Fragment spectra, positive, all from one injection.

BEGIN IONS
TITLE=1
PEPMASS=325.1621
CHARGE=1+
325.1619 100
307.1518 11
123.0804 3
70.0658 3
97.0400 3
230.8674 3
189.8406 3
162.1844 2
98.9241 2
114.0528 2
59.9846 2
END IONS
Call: Mass differences fit H2O to 307.1518. Tentative formulas, best first: C13H21N6O4+ (score 0.57, explains 46%). If right, neutral C13H20N6O4, [M+H]+. If C13H21N6O4+: fragments: 307.1518 C13H19N6O3+, 123.0804 C8H11O+, 97.0400 C4H5N2O+, 70.0658 C4H8N+. RT 2.4 min.

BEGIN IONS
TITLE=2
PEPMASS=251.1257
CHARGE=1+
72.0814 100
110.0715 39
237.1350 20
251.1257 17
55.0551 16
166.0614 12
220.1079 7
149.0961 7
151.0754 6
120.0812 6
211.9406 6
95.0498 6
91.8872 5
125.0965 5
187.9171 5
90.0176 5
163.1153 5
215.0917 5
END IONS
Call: Ion formula probably C12H20NaO4+. This scan alone may not settle the call. Much of the strong signal is not assigned to this ion. RT 2.3 min.

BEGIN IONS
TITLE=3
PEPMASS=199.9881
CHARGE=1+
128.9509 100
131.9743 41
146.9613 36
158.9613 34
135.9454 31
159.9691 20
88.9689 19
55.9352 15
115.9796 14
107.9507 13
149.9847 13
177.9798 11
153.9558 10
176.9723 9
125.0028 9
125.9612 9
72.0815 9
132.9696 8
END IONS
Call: Reads as inorganic or metal-containing ion. RT 2.3 min.

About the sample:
Source: Homo sapiens
MS platform: Q Exactive
Study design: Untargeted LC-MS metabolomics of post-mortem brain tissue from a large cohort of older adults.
Material: brain tissue
Dataset: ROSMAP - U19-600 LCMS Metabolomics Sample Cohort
